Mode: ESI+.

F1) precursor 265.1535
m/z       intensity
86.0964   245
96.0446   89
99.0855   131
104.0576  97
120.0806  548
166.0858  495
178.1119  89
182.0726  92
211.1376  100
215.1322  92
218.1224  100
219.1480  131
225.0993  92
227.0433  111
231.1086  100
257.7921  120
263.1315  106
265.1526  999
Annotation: Likely formula C14H20N2O3 ([M+H]+, ion C14H21N2O3+). It comes off at 2.8 min.

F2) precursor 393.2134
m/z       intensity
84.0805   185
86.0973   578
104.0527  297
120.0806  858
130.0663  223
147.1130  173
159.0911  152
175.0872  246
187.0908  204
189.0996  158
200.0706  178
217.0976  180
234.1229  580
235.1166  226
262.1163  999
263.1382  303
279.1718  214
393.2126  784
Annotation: Ion formula probably C19H29N4O5+. It comes off at 2.9 min.
Structure candidates for C19H28N4O5 [M+H]+, most likely first: Asn-Phe-Leu, CC(C)CC(NC(=O)C(Cc1ccccc1)NC(=O)C(N)CC(N)=O)C(=O)O, p=0.14; Phe-Asn-Leu, CC(C)CC(NC(=O)C(CC(N)=O)NC(=O)C(N)Cc1ccccc1)C(=O)O, p=0.08; CC(C)CC(NC(=O)C(Cc1ccccc1)NC(=O)CNC(=O)CN)C(=O)O, p=0.07; Phe-Asn-Ile, CCC(C)C(NC(=O)C(CC(N)=O)NC(=O)C(N)Cc1ccccc1)C(=O)O, p=0.04; Asn-Phe-Ile, CCC(C)C(NC(=O)C(Cc1ccccc1)NC(=O)C(N)CC(N)=O)C(=O)O, p=0.04; something else, p=0.63
Assigned peaks: 393.2126: C19H29N4O5+ (precursor); 279.1718: C18H21N3+•; 263.1382: C14H19N2O3+; 234.1229: C12H16N3O2+; 217.0976: C12H13N2O2+; 200.0706: C12H10NO2+; 175.0872: C10H11N2O+; 159.0911: C10H11N2+; 147.1130: C6H15N2O2+; 120.0806: C8H10N+; 86.0973: C5H12N+; 84.0805: C5H10N+

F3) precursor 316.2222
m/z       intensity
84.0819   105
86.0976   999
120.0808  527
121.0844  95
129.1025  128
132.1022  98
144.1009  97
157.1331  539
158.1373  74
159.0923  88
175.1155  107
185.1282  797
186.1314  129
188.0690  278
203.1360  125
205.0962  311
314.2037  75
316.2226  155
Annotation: The ion is C15H30N3O4+. This scan alone may not settle the call. It comes off at 2.7 min.

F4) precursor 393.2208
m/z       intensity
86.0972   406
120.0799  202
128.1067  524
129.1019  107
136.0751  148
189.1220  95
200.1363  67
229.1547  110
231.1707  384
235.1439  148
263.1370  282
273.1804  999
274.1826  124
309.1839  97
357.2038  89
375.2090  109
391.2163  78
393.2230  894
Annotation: Precursor loses H2O to 375.2090. Fragments with one fitting formula: 120.0799 C8H10N+, 86.0972 C5H12N+. Commonly read as 120.0799 (phenylalanine immonium), 86.0972 (leucine or isoleucine immonium), though other structures fit. No formula scored well. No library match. It comes off at 2.7 min.

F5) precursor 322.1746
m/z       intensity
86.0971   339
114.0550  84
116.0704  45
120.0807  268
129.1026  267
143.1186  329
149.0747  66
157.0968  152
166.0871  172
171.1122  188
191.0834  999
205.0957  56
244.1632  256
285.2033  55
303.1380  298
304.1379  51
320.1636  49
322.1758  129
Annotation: Likely formula C16H23N3O4 ([M+H]+, ion C16H24N3O4+). It comes off at 2.5 min.
Assigned peaks: 322.1758: C16H24N3O4+ (precursor); 205.0957: C11H13N2O2+; 171.1122: C8H15N2O2+; 166.0871: C9H12NO2+; 157.0968: C7H13N2O2+; 143.1186: C7H15N2O+; 129.1026: C6H13N2O+; 120.0807: C8H10N+; 116.0704: C5H10NO2+; 114.0550: C5H8NO2+; 86.0971: C5H12N+

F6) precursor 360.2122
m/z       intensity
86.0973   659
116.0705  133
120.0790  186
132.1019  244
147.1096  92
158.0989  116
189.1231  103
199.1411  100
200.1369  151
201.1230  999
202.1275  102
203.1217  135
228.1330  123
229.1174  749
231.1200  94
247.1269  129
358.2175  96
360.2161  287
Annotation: Likely formula C16H29N3O6 ([M+H]+, ion C16H30N3O6+). It comes off at 2.7 min.
Structure candidates for C16H29N3O6 [M+H]+, most likely first: Leu-Asp-Leu, CC(C)CC(N)C(=O)NC(CC(=O)O)C(=O)NC(CC(C)C)C(=O)O, p=0.10; Ile-Asp-Ile, CCC(C)C(N)C(=O)NC(CC(=O)O)C(=O)NC(C(=O)O)C(C)CC, p=0.07; Asp-Ile-Leu, CCC(C)C(NC(=O)C(N)CC(=O)O)C(=O)NC(CC(C)C)C(=O)O, p=0.06; Ile-Asp-Leu, CCC(C)C(N)C(=O)NC(CC(=O)O)C(=O)NC(CC(C)C)C(=O)O, p=0.06; Asp-Ile-Ile, CCC(C)C(NC(=O)C(NC(=O)C(N)CC(=O)O)C(C)CC)C(=O)O, p=0.05; something else, p=0.66
Assigned peaks: 360.2161: C16H30N3O6+ (precursor); 247.1269: C10H19N2O5+; 229.1174: C10H17N2O4+; 228.1330: C10H18N3O3+; 201.1230: C9H17N2O3+; 189.1231: C8H17N2O3+; 132.1019: C6H14NO2+; 116.0705: C5H10NO2+; 86.0973: C5H12N+

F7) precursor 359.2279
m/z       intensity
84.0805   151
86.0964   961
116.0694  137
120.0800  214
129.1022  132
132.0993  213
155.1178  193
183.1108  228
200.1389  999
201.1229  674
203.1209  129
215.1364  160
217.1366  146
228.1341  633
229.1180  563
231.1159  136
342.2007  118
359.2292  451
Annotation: Tentatively Asn-Leu-Ile, CCC(C)C(NC(=O)C(CC(C)C)NC(=O)C(N)CC(N)=O)C(=O)O or a related isomer (C16H30N4O5, [M+H]+). It comes off at 2.7 min.
Assigned peaks: 359.2292: C16H31N4O5+ (precursor); 342.2007: C16H28N3O5+ loss of NH3; 229.1180: C10H17N2O4+; 228.1341: C10H18N3O3+; 201.1229: C9H17N2O3+; 200.1389: C9H18N3O2+; 155.1178: C8H15N2O+; 129.1022: C6H13N2O+; 120.0800: C8H10N+; 86.0964: C5H12N+; 84.0805: C5H10N+

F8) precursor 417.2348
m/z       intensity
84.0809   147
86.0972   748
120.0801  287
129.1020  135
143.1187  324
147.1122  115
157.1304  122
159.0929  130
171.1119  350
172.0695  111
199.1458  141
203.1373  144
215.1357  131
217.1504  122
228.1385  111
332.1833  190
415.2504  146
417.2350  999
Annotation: Fragments with one fitting formula: 147.1122 C6H15N2O2+, 143.1187 C7H15N2O+, 120.0801 C8H10N+, 86.0972 C5H12N+, 84.0809 C5H10N+. Commonly read as 120.0801 (phenylalanine immonium), 86.0972 (leucine or isoleucine immonium), 84.0809 (lysine or pipecolate immonium), though other structures fit. No formula scored well. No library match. It comes off at 2.6 min.

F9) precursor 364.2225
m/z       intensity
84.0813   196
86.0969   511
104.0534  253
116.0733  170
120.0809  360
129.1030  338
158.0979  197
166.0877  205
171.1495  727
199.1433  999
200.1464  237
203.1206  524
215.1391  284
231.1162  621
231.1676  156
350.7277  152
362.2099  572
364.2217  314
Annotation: Tentatively Val-Val-Phe, CC(C)C(N)C(=O)NC(C(=O)NC(Cc1ccccc1)C(=O)O)C(C)C or a related isomer (C19H29N3O4, [M+H]+). Class: Polypeptides. It comes off at 2.8 min.
Structure candidates for C19H29N3O4 [M+H]+, most likely first: Val-Val-Phe, CC(C)C(N)C(=O)NC(C(=O)NC(Cc1ccccc1)C(=O)O)C(C)C, p=0.28; something else, p=0.72
Assigned peaks: 364.2217: C19H30N3O4+ (precursor); 231.1162: C18H15+; 215.1391: C10H19N2O3+; 199.1433: C10H19N2O2+; 171.1495: C9H19N2O+; 129.1030: C6H13N2O+; 120.0809: C8H10N+; 86.0969: C5H12N+; 84.0813: C5H10N+

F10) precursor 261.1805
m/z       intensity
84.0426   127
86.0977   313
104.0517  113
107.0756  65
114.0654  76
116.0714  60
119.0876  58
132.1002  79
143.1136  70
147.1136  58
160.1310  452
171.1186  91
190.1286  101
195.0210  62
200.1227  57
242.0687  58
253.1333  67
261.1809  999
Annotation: Ion formula probably C12H25N2O4+. This scan alone may not settle the call. It comes off at 2.8 min.

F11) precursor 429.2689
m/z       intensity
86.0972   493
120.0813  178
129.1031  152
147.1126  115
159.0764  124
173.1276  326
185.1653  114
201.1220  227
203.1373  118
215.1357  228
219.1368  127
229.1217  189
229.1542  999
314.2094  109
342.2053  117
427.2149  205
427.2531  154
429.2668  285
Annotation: Likely formula C20H36N4O6 ([M+H]+, ion C20H37N4O6+). It comes off at 2.6 min.
Assigned peaks: 429.2668: C20H37N4O6+ (precursor); 229.1542: C11H21N2O3+; 229.1217: C15H17O2+; 219.1368: C14H19O2+; 201.1220: C9H17N2O3+; 185.1653: C10H21N2O+; 173.1276: C8H17N2O2+; 159.0764: C6H11N2O3+; 147.1126: C6H15N2O2+; 120.0813: C8H10N+; 86.0972: C5H12N+

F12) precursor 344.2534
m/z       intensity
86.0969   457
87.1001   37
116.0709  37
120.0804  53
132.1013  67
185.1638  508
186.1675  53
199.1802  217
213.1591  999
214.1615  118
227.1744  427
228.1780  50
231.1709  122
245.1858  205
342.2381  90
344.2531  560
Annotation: Tentatively Ile-Val-Leu, CCC(C)C(N)C(=O)NC(C(=O)NC(CC(C)C)C(=O)O)C(C)C or a related isomer (C17H33N3O4, [M+H]+). It comes off at 2.9 min.
Assigned peaks: 344.2531: C17H34N3O4+ (precursor); 245.1858: C12H25N2O3+ loss of C5H9NO; 231.1709: C11H23N2O3+; 227.1744: C12H23N2O2+; 213.1591: C11H21N2O2+; 199.1802: C11H23N2O+; 185.1638: C10H21N2O+; 132.1013: C6H14NO2+; 120.0804: C8H10N+; 86.0969: C5H12N+

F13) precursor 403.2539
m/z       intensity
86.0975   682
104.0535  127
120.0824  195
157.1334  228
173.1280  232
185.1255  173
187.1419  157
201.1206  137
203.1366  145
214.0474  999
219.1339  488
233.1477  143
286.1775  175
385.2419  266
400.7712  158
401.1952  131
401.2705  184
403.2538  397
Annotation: Ion formula probably C18H35N4O6+. This ion alone may not settle the call. It comes off at 2.5 min.
Assigned peaks: 403.2538: C18H35N4O6+ (precursor); 385.2419: C18H33N4O5+ loss of H2O; 233.1477: C10H21N2O4+; 219.1339: C9H19N2O4+; 173.1280: C8H17N2O2+; 157.1334: C8H17N2O+

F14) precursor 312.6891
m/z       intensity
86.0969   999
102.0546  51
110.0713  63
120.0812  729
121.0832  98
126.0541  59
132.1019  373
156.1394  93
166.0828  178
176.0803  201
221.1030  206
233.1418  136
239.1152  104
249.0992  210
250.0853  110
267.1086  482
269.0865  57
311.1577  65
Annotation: Fragments with one fitting formula: 102.0546 C4H8NO2+, 86.0969 C5H12N+. Commonly read as 86.0969 (leucine or isoleucine immonium), though other structures fit. No formula scored well. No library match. It comes off at 2.9 min.

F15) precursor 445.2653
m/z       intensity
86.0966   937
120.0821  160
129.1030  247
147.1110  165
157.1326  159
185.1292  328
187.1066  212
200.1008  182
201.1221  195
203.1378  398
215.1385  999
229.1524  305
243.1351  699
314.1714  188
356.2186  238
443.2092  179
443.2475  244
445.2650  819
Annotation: Likely formula C20H36N4O7 ([M+H]+, ion C20H37N4O7+). It comes off at 2.6 min.
Assigned peaks: 445.2650: C20H37N4O7+ (precursor); 356.2186: C17H30N3O5+ loss of C3H7NO2; 314.1714: C14H24N3O5+; 243.1351: C11H19N2O4+; 215.1385: C10H19N2O3+; 203.1378: C9H19N2O3+; 201.1221: C9H17N2O3+; 187.1066: C8H15N2O3+; 185.1292: C9H17N2O2+; 157.1326: C8H17N2O+; 129.1030: C6H13N2O+; 86.0966: C5H12N+

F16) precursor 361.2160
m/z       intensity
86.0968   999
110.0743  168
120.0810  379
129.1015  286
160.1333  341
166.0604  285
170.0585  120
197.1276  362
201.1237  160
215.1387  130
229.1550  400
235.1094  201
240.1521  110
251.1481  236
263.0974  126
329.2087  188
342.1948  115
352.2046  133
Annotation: Fragments with one fitting formula: 160.1333 C8H18NO2+, 120.0810 C8H10N+, 86.0968 C5H12N+. Commonly read as 120.0810 (phenylalanine immonium), 86.0968 (leucine or isoleucine immonium), though other structures fit. No formula scored well. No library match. It comes off at 2.9 min.

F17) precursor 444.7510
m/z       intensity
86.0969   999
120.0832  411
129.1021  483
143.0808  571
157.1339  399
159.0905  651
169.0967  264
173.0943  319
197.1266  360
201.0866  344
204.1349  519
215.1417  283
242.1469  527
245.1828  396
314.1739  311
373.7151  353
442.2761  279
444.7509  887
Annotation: Fragments with one fitting formula: 157.1339 C8H17N2O+, 143.0808 C6H11N2O2+, 86.0969 C5H12N+. Commonly read as 86.0969 (leucine or isoleucine immonium), though other structures fit. No formula scored well. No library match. It comes off at 2.8 min.

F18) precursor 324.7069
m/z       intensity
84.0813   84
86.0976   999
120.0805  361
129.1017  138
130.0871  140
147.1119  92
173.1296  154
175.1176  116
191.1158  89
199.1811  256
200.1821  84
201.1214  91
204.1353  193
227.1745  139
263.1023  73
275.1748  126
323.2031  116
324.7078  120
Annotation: Fragments with one fitting formula: 120.0805 C8H10N+, 84.0813 C5H10N+. Commonly read as 120.0805 (phenylalanine immonium), though other structures fit. No formula scored well. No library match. It comes off at 2.6 min.

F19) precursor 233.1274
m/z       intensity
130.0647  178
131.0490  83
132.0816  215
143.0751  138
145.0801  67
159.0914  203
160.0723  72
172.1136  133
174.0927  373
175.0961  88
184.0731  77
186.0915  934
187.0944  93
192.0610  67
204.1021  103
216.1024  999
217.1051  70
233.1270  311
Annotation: Tentatively Tryptophan ethyl ester, CCOC(=O)C(N)Cc1c[nH]c2ccccc12 or a related isomer (C13H16N2O2, [M+H]+). It comes off at 2.9 min.
Structure candidates for C13H16N2O2 [M+H]+, most likely first: Tryptophan ethyl ester, CCOC(=O)C(N)Cc1c[nH]c2ccccc12, p=0.32; ethyl 2-amino-3-(1H-indol-4-yl)propanoate, CCOC(=O)C(N)Cc1cccc2[nH]ccc12, p=0.16; something else, p=0.52
Assigned peaks: 233.1270: C13H17N2O2+ (precursor); 216.1024: C13H14NO2+ loss of NH3; 204.1021: C12H14NO2+ loss of CH3N; 186.0915: C12H12NO+ loss of CH5NO; 159.0914: C10H11N2+ loss of C3H6O2; 132.0816: C9H10N+; 131.0490: C9H7O+; 130.0647: C9H8N+

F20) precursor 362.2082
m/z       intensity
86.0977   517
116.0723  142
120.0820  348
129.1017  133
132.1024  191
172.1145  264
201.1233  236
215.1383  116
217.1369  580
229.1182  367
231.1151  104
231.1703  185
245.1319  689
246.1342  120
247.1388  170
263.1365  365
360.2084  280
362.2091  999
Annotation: The ion is C19H28N3O4+. This scan alone may not settle the call. It comes off at 2.7 min.

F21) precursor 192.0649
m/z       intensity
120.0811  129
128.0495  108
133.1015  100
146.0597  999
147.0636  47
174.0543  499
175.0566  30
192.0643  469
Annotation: [M+H]+ of C10H9NO3, probably (2-oxo-2,3-dihydro-1H-indol-3-yl)acetic acid, O=C(O)CC1C(O)=Nc2ccccc21. It comes off at 2.5 min.
Structure candidates for C10H9NO3 [M+H]+, most likely first: (2-oxo-2,3-dihydro-1H-indol-3-yl)acetic acid, O=C(O)CC1C(O)=Nc2ccccc21, p=0.78; 4-hydroxy-1,2-dihydroquinoline-2-carboxylic acid, O=C(O)C1C=C(O)c2ccccc2N1, p=0.03; something else, p=0.19
Assigned peaks: 192.0643: C10H10NO3+ (precursor); 174.0543: C10H8NO2+ loss of H2O; 146.0597: C9H8NO+ loss of CH2O2; 128.0495: C9H6N+ loss of CH2O2 + H2O; 120.0811: C8H10N+ loss of C2O3

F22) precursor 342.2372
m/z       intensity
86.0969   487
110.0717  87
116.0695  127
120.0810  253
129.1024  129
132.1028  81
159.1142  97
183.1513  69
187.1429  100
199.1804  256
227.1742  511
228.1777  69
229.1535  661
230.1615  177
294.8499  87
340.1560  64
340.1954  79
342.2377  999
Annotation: Likely diprotin A, CCC(C)C(N)C(=O)N1CCCC1C(=O)NC(C(=O)O)C(C)CC or a close isomer (C17H31N3O4, [M+H]+). It comes off at 2.7 min.
Structure candidates for C17H31N3O4 [M+H]+, most likely first: diprotin A, CCC(C)C(N)C(=O)N1CCCC1C(=O)NC(C(=O)O)C(C)CC, p=0.31; Leu-Pro-Ile, CCC(C)C(NC(=O)C1CCCN1C(=O)C(N)CC(C)C)C(=O)O, p=0.06; Ile-Pro-Leu, CCC(C)C(N)C(=O)N1CCCC1C(=O)NC(CC(C)C)C(=O)O, p=0.04; Leu-Pro-Leu, CC(C)CC(N)C(=O)N1CCCC1C(=O)NC(CC(C)C)C(=O)O, p=0.03; something else, p=0.56
Assigned peaks: 342.2377: C17H32N3O4+ (precursor); 229.1535: C11H21N2O3+; 227.1742: C12H23N2O2+; 199.1804: C11H23N2O+; 187.1429: C9H19N2O2+; 129.1024: C6H13N2O+; 120.0810: C8H10N+; 116.0695: C5H10NO2+; 110.0717: C5H8N3+; 86.0969: C5H12N+

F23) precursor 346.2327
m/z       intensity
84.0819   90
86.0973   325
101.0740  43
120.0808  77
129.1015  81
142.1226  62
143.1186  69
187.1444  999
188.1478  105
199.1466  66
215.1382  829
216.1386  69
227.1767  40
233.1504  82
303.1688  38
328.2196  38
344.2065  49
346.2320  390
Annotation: Tentatively Ile-Thr-Leu, CCC(C)C(N)C(=O)NC(C(=O)NC(CC(C)C)C(=O)O)C(C)O or a related isomer (C16H31N3O5, [M+H]+). It comes off at 2.7 min.
Assigned peaks: 346.2320: C16H32N3O5+ (precursor); 233.1504: C10H21N2O4+; 215.1382: C10H19N2O3+; 199.1466: C15H19+; 187.1444: C9H19N2O2+; 143.1186: C7H15N2O+; 142.1226: C8H16NO+; 129.1015: C6H13N2O+; 120.0808: C8H10N+; 86.0973: C5H12N+

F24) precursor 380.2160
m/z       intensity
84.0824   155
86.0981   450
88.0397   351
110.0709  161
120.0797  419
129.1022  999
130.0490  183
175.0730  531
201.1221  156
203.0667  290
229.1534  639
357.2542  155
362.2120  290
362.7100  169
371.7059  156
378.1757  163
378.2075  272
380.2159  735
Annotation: Ion formula probably C19H30N3O5+. This scan alone may not settle the call. It comes off at 2.5 min.
Assigned peaks: 380.2159: C19H30N3O5+ (precursor); 229.1534: C11H21N2O3+; 203.0667: C7H11N2O5+; 201.1221: C9H17N2O3+; 175.0730: C9H9N3O+•; 130.0490: C5H8NO3+; 129.1022: C6H13N2O+; 120.0797: C8H10N+; 110.0709: C5H8N3+; 88.0397: C3H6NO2+

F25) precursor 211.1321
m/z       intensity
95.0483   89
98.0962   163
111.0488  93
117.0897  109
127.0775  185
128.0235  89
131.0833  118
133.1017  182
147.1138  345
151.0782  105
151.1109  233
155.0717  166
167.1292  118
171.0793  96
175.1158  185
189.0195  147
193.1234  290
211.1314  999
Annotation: The ion is C12H19O3+. It comes off at 2.5 min.

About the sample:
Source: Mus musculus
Mass spectrometer: maXis
Study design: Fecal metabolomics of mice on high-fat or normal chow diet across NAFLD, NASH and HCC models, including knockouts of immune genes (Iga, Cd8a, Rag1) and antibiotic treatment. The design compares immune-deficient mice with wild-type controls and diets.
Strain: C57Bl/6
Treatment: normal chow diet
Extract: ethanol-water (9:1)
Method: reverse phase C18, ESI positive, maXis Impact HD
Material: feces
Genotype: wild type
Antibiotics: none
Time: 6 months
Dataset: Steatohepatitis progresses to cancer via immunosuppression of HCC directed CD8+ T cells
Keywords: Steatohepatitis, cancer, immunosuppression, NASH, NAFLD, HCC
